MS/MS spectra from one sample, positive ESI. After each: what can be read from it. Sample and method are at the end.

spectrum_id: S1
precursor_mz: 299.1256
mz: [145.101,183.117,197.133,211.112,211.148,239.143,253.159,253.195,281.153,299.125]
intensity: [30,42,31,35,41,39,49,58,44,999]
annotation: [null,"C14H15+ (C2H5NaO4 lost)","C15H17+ (CH3NaO4 lost)","C15H15O+ (CH5NaO3 lost)",null,null,null,null,null,"C16H20NaO4+ precursor"]
Ion formula probably C16H20NaO4+. Another ion of the same compound would help confirm this. Retention 206 s.

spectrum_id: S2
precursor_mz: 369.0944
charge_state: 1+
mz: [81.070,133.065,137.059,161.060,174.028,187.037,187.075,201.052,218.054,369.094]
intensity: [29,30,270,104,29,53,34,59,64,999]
annotation: ["C6H9+","C9H9O+","C8H9O2+","C10H9O2+","C8H7NaO3+•","C9H8NaO3+ (C9H10O4 lost)","C12H11O2+ (C6H7NaO5 lost)","C10H10NaO3+ (C8H8O4 lost)","C10H11NaO4+•","C18H18NaO7+ precursor"]
C18H18NaO7+; most likely C18H18O7 as [M+Na]+. No structure assigned. Another ion of the same compound would help confirm this. Retention 213 s.

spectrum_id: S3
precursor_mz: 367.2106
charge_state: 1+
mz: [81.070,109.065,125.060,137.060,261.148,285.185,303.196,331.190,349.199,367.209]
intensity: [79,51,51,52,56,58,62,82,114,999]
annotation: ["C6H9+","C7H9O+","C7H9O2+","C8H9O2+","C16H21O3+ (C4H10O3 lost)","C19H25O2+ (CH6O4 lost)","C19H27O3+ (CH2O2 + H2O lost)","C20H27O4+ (2 H2O lost)",null,"C20H31O6+ precursor"]
Ion formula probably C20H31O6+. Another ion of the same compound would help confirm this. Retention 198 s.

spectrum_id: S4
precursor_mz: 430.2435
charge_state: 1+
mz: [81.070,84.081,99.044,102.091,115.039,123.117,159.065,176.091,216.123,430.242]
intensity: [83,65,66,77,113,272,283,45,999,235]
annotation: ["C6H9+","C5H10N+ tetrahydropyridinium (piperidine type)","C5H7O2+","C5H12NO+","C5H7O3+","C9H15+","C7H11O4+","C7H14NO4+","C10H18NO4+","C21H36NO8+ precursor"]
Likely COC(=O)CCC(=O)OCCN1C(C)(C)CC(OC(=O)CCC(=O)OC)CC1(C)C (C21H35NO8, [M+H]+). Class: Carboxylic acids and derivatives. Retention 189 s.
Ranked candidates for C21H35NO8 [M+H]+: COC(=O)CCC(=O)OCCN1C(C)(C)CC(OC(=O)CCC(=O)OC)CC1(C)C, p=0.78; not listed, p=0.22

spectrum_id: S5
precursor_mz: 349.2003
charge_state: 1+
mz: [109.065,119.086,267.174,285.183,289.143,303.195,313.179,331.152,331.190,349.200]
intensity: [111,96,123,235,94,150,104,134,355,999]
annotation: ["C7H9O+","C9H11+","C19H23O+ (CH6O4 lost)",null,"C17H21O4+ (C3H8O lost)","C19H27O3+ (CH2O2 lost)","C20H25O3+ (2 H2O lost)",null,"C20H27O4+ (H2O lost)","C20H29O5+ precursor"]
Ion formula probably C20H29O5+. Retention 182 s.

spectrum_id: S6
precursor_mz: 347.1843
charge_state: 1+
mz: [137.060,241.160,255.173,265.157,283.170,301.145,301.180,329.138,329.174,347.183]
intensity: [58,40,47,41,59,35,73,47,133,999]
Precursor loses H2O to 329.174, CH2O2 to 301.180. Candidate ion formulas, none certain: C20H27O5+, score 0.86. If C20H27O5+: peaks explained: 329.174 C20H25O4+, 301.180 C19H25O3+, 283.170 C19H23O2+, 137.060 C8H9O2+. Retention 185 s.

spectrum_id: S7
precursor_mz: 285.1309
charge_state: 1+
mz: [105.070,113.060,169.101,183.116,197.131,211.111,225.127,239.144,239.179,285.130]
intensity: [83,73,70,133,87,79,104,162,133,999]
By mass alone: 169.101 C13H13+, 113.060 C6H9O2+, 105.070 C8H9+. Retention 183 s.

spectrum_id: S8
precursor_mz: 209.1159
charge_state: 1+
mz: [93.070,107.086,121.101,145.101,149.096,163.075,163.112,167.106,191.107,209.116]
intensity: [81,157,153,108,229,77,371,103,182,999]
Precursor loses C2H2O to 167.106. By mass alone: 163.112 C11H15O+, 149.096 C10H13O+, 107.086 C8H11+, 93.070 C7H9+. Retention 173 s.

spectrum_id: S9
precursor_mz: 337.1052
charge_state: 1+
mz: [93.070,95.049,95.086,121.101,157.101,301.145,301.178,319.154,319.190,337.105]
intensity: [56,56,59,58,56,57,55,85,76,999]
annotation: ["C7H9+","C6H7O+","C7H11+",null,null,null,null,null,null,"C18H18NaO5+ precursor"]
Ion formula probably C18H18NaO5+. The call may need more than this one scan. Retention 186 s.

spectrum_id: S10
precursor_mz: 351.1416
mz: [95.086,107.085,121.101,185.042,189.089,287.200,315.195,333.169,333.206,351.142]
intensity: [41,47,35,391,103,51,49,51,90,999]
annotation: ["C7H11+","C8H11+",null,"C6H10NaO5+ (C10H14O2 lost)","C10H14NaO2+ (C6H10O5 lost)",null,null,null,null,"C16H24NaO7+ precursor"]
C16H24NaO7+; most likely C16H24O7 as [M+Na]+. No structure assigned. Retention 217 s.

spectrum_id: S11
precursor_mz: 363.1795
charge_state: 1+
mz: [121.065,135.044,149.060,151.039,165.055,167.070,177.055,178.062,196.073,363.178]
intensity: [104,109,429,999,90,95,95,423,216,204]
Candidate ion formulas, none certain: C20H27O6+, score 0.88. The first would be C20H26O6 as [M+H]+. If C20H27O6+: main product ions: 177.055 C10H9O3+, 167.070 C9H11O3+, 165.055 C9H9O3+, 151.039 C8H7O3+, 149.060 C9H9O2+, 135.044 C8H7O2+, 121.065 C8H9O+. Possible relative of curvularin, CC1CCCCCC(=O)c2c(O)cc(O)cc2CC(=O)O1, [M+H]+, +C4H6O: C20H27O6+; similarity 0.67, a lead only. Retention 191 s.

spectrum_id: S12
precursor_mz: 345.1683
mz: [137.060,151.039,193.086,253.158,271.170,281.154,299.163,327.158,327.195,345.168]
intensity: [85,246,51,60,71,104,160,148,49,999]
Precursor loses H2O to 327.158, CH2O2 to 299.163. By mass alone: 137.060 C8H9O2+. Retention 202 s.

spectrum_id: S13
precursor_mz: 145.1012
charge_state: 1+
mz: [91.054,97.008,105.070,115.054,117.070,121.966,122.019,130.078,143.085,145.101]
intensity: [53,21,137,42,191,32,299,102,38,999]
annotation: ["C7H7+ (C4H6 lost)",null,"C8H9+ (C3H4 lost)","C9H7+ (C2H6 lost)","C9H9+ (C2H4 lost)",null,null,"C10H10+•",null,null]
Ion formula C11H13+; adduct and structure open. Retention 214 s.
Ranked candidates for C11H14O [M+H-H2O]+: 4-methyl-1,2,3,4-tetrahydronaphthalen-1-ol, CC1CCC(O)c2ccccc21, p=0.04; 1-methyl-3,4-dihydro-2H-naphthalen-1-ol, CC1(O)CCCc2ccccc21, p=0.04; 2,2-dimethyl-1,3-dihydroinden-1-ol, CC1(C)Cc2ccccc2C1O, p=0.03; not listed, p=0.89

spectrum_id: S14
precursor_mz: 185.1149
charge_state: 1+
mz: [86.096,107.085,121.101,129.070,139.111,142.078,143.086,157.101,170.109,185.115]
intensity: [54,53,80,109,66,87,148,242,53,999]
Unknown. Retention 179 s.

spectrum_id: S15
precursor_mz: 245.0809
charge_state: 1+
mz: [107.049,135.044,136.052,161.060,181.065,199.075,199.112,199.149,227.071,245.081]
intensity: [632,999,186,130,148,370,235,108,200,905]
annotation: ["C7H7O+ (C7H6O3 lost)","C8H7O2+ (C6H6O2 lost)","C8H8O2+•","C10H9O2+ (C4H4O2 lost)","C13H9O+ (CH2O2 + H2O lost)","C13H11O2+ (CH2O2 lost)",null,null,"C14H11O3+ (H2O lost)","C14H13O4+ precursor"]
Ion formula probably C14H13O4+. The call may need more than this one scan. Retention 173 s.
Ranked candidates for C14H12O4 [M+H]+: piceatannol, Oc1cc(O)cc(C=Cc2ccc(O)c(O)c2)c1, p=0.21; not listed, p=0.79

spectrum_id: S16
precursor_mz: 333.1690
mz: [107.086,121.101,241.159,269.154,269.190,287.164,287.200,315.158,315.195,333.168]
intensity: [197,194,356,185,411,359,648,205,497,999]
annotation: ["C8H11+",null,"C17H21O+ (C2H4O4 lost)","C18H21O2+ (CH2O2 + H2O lost)",null,"C18H23O3+ (CH2O2 lost)",null,"C19H23O4+ (H2O lost)",null,"C19H25O5+ precursor"]
Ion formula probably C19H25O5+. Retention 216 s.

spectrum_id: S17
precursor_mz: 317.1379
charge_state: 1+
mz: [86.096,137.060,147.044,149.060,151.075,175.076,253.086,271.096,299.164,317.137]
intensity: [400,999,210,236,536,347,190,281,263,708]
Precursor loses C2H6O to 271.096. By mass alone: 151.075 C9H11O2+, 137.060 C8H9O2+, 86.096 C5H12N+. Possible markers: 86.096 (leucine or isoleucine immonium). Retention 184 s.

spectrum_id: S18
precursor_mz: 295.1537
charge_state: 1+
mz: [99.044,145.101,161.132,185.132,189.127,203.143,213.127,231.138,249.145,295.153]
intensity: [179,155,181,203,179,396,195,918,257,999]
annotation: ["C5H7O2+ (C11H16O3 lost)",null,"C12H17+ (C4H6O5 lost)","C14H17+ (C2H6O5 lost)","C13H17O+ (C3H6O4 lost)","C14H19O+ (C2H4O4 lost)","C15H17O+ (CH6O4 lost)","C15H19O2+ (CH2O2 + H2O lost)",null,"C16H23O5+ precursor"]
Ion formula probably C16H23O5+. The call may need more than this one scan. Retention 215 s.

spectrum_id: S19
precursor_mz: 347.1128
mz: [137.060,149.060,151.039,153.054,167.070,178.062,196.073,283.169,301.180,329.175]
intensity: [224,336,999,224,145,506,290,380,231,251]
annotation: ["C8H9O2+","C9H9O2+ (C9H10O5 lost)","C8H7O3+ (C10H12O4 lost)","C8H9O3+ (C10H10O4 lost)","C9H11O3+ (C9H8O4 lost)","C10H10O3+•","C10H12O4+•",null,null,null]
C18H19O7+; most likely C18H18O7 as [M+H]+. No structure assigned. Retention 213 s.
Ranked candidates for C18H18O7 [M+H]+: COc1cc(C(=O)C(CO)Oc2ccc(C=O)cc2OC)ccc1O (in silico), p=0.16; not listed, p=0.84

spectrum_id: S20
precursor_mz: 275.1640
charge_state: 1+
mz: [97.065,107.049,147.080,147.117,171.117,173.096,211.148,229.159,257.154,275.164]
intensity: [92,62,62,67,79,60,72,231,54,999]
annotation: ["C6H9O+ (C11H14O2 lost)","C7H7O+ (C10H16O2 lost)","C10H11O+ (C7H12O2 lost)",null,null,"C12H13O+ (C5H10O2 lost)","C16H19+ (CH2O2 + H2O lost)","C16H21O+ (CH2O2 lost)","C17H21O2+ (H2O lost)","C17H23O3+ precursor"]
Tentatively CC12CCCC3(OC1=O)C2CC=C1CC(=O)CCC13C or a related isomer (C17H22O3, [M+H]+). Retention 203 s.
Ranked candidates for C17H22O3 [M+H]+: CC12CCCC3(OC1=O)C2CC=C1CC(=O)CCC13C, p=0.19; CC1(C(=O)O)CCCC2(C)C3=CC(=O)CCC3=CCC12, p=0.07; CC12CCC(=O)C=C1CCC1C2=CCCC1(C)C(=O)O, p=0.06; CC1C(=O)CCC2(C)C1=CCC1(C(=O)O)CCCC=C21, p=0.05; not listed, p=0.63

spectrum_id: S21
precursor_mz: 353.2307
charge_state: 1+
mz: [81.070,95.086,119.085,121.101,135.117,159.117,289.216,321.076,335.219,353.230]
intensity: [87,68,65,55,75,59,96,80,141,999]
annotation: ["C6H9+","C7H11+","C9H11+",null,null,null,null,null,"C18H32NaO4+ (H2O lost)","C18H34NaO5+ precursor"]
Ion formula probably C18H34NaO5+. A better scan would help confirm this. Retention 204 s.

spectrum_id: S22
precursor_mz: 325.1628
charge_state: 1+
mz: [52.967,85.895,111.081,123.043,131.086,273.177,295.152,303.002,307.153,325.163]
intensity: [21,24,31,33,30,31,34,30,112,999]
Ion formula probably C15H26NaO6+. A better scan would help confirm this. Retention 179 s.

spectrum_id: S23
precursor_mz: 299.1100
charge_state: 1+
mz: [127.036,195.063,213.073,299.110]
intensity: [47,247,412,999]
annotation: ["C4H8NaO3+ (C8H12O4 lost)","C8H12NaO4+ (C4H8O3 lost)","C8H14NaO5+ (C4H6O2 lost)","C12H20NaO7+ precursor"]
Likely 3R-[3R-(3R-Hydroxybutyryloxy)-butyryloxy)buteric acid, CC(O)CC(=O)OC(C)CC(=O)OC(C)CC(=O)O (C12H20O7, [M+Na]+). Retention 186 s.
Ranked candidates for C12H20O7 [M+Na]+: 3R-[3R-(3R-Hydroxybutyryloxy)-butyryloxy)buteric acid, CC(O)CC(=O)OC(C)CC(=O)OC(C)CC(=O)O, p=0.71; not listed, p=0.29

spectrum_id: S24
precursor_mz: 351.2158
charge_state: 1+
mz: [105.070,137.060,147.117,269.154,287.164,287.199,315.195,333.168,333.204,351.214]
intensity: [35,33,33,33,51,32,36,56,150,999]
Precursor loses H2O to 333.204, 2 H2O to 315.195, CH2O2 + H2O to 287.199. By mass alone: 137.060 C8H9O2+, 105.070 C8H9+. Retention 211 s.

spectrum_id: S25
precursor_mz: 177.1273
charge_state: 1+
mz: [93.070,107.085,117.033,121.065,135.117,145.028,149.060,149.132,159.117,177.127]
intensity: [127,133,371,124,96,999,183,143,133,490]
Ion formula C12H17O+; adduct and structure open. Retention 206 s.

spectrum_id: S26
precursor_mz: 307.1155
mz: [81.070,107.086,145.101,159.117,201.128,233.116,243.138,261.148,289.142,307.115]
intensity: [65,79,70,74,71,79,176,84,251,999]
annotation: ["C6H9+","C8H11+",null,null,null,"C14H17O3+ (H3NaO3 lost)",null,null,null,"C14H20NaO6+ precursor"]
Ion formula probably C14H20NaO6+. A better scan would help confirm this. Retention 174 s.

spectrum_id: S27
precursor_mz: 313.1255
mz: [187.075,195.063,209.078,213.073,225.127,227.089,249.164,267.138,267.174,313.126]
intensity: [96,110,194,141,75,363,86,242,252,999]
annotation: ["C12H11O2+ (CH11NaO5 lost)","C8H12NaO4+ (C5H10O3 lost)","C9H14NaO4+ (C4H8O3 lost)","C8H14NaO5+ (C5H8O2 lost)",null,"C9H16NaO5+ (C4H6O2 lost)",null,null,null,"C13H22NaO7+ precursor"]
C13H22NaO7+; most likely C13H22O7 as [M+Na]+. No structure assigned. A better scan would help confirm this. Retention 211 s.
Ranked candidates for C13H22O7 [M+Na]+: COC(=O)CC(C)OC(=O)CC(C)OC(=O)CC(C)O, p=0.27; not listed, p=0.73

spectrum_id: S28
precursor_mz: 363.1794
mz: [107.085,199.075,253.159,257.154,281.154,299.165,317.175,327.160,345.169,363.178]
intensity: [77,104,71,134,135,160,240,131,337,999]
Precursor loses H2O to 345.169, CH2O2 to 317.175. Candidate ion formulas, none certain: C20H27O6+, score 0.88. The first would be C20H26O6 as [M+H]+. If C20H27O6+: assigned ions: 345.169 C20H25O5+, 327.160 C20H23O4+, 317.175 C19H25O4+, 299.165 C19H23O3+, 281.154 C19H21O2+, 257.154 C17H21O2+, 253.159 C18H21O+, 199.075 C13H11O2+, 107.085 C8H11+. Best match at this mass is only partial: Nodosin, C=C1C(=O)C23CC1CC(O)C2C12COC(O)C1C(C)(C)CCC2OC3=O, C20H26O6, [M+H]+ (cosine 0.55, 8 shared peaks). Retention 215 s.

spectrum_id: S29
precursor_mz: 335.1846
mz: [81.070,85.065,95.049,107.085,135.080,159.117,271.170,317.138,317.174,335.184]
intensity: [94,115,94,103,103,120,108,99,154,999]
annotation: ["C6H9+","C5H9O+","C6H7O+","C8H11+","C9H11O+",null,"C18H23O2+ (CH2O2 + H2O lost)",null,"C19H25O4+ (H2O lost)","C19H27O5+ precursor"]
Ion formula probably C19H27O5+. Retention 186 s.

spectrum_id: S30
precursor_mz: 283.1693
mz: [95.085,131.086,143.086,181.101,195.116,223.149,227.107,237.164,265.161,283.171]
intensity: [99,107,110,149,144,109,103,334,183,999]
Precursor loses CH2O2 to 237.164, C4H8 to 227.107, C2H4O2 to 223.149. By mass alone: 143.086 C11H11+, 95.085 C7H11+. Retention 219 s.

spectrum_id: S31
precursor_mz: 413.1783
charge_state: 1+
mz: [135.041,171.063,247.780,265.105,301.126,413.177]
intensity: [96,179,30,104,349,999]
annotation: ["C6H8NaO2+","C6H12NaO4+",null,"C12H18NaO5+ (C6H12O4 lost)","C12H22NaO7+ (C6H8O2 lost)","C18H30NaO9+ precursor"]
Ion formula probably C18H30NaO9+. Retention 172 s.

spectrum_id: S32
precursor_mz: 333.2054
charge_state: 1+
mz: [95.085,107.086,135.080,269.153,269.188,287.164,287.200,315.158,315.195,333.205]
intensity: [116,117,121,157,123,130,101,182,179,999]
annotation: ["C7H11+","C8H11+","C9H11O+ (C11H18O3 lost)","C18H21O2+ (C2H8O2 lost)",null,"C18H23O3+ (C2H6O lost)","C19H27O2+ (CH2O2 lost)",null,"C20H27O3+ (H2O lost)","C20H29O4+ precursor"]
Ion formula probably C20H29O4+. Retention 190 s.

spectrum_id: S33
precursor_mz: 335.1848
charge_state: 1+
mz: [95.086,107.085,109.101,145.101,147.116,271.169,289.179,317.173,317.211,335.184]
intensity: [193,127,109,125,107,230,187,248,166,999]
annotation: ["C7H11+","C8H11+","C8H13+",null,null,"C18H23O2+ (CH2O2 + H2O lost)","C18H25O3+ (CH2O2 lost)",null,null,"C19H27O5+ precursor"]
Ion formula C19H27O5+; adduct and structure open. Retention 214 s.

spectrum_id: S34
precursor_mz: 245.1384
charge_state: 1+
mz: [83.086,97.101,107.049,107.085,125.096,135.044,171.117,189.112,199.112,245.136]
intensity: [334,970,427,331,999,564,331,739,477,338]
annotation: ["C6H11+ (C6H10O5 lost)","C7H13+ (C5H8O5 lost)","C7H7O+ (C5H14O4 lost)","C8H11+ (C4H10O5 lost)","C8H13O+ (C4H8O4 lost)",null,null,"C9H17O4+ (C3H4O lost)",null,"C12H21O5+ precursor"]
Ion formula probably C12H21O5+. Retention 184 s.

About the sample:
Source given for the study: environmental samples
Mass spectrometer: Q Exactive
Study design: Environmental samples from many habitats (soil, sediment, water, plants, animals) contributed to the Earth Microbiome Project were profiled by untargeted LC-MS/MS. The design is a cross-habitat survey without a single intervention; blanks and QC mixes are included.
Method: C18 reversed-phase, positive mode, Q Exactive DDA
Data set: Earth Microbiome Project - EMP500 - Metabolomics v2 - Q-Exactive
